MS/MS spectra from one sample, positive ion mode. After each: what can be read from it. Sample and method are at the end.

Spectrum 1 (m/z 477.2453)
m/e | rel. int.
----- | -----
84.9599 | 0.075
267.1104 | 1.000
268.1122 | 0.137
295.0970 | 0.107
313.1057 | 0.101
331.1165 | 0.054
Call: Tentative composition C22H38KN4O5+. Another ion of the same compound would help confirm this. Confidence 0.67. Retention time: 189 s.
Peak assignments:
- m/z 331.1165 C14H20KN4O3+

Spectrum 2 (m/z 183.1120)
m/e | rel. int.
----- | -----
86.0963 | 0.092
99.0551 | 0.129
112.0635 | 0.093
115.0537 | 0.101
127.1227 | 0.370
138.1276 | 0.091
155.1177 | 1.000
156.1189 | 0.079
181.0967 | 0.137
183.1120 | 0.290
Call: Ion C9H15N2O2+, likely [M+H]+ of C9H14N2O2; structure open. Confidence 0.78. Retention time: 189 s.
Peak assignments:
- m/z 183.1120 C9H15N2O2+ precursor
- m/z 155.1177 C8H15N2O+ loss of CO
- m/z 127.1227 C7H15N2+ loss of C2O2
- m/z 99.0551 C4H7N2O+ loss of C5H8O
- m/z 86.0963 C5H12N+ loss of C4H3NO2
Structure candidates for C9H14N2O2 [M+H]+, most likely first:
- Cyclo(dehydroala-Leu), C=C1NC(=O)C(CC(C)C)NC1=O (0.25)
- Brevibactin B, CC=C1NC(=O)C(C(C)C)NC1=O (0.04)
- not listed (0.71)

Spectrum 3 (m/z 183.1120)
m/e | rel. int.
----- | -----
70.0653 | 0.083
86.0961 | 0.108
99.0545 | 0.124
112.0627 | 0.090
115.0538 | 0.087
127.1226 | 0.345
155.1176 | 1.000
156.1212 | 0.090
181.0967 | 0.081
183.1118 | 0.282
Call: Ion C9H15N2O2+, likely [M+H]+ of C9H14N2O2; structure open. Confidence 0.78. Retention time: 191 s.
Peak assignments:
- m/z 183.1118 C9H15N2O2+ precursor
- m/z 155.1176 C8H15N2O+ loss of CO
- m/z 127.1226 C7H15N2+ loss of C2O2
- m/z 99.0545 C4H7N2O+ loss of C5H8O
- m/z 86.0961 C5H12N+ loss of C4H3NO2
- m/z 70.0653 C4H8N+
Structure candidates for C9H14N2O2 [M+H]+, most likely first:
- Cyclo(dehydroala-Leu), C=C1NC(=O)C(CC(C)C)NC1=O (0.25)
- Brevibactin B, CC=C1NC(=O)C(C(C)C)NC1=O (0.04)
- not listed (0.71)

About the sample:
Species: Burkholderia
Instrument: impact
Run details: medium: LB
Data set: Burkholderia trimethoprim LB
MassIVE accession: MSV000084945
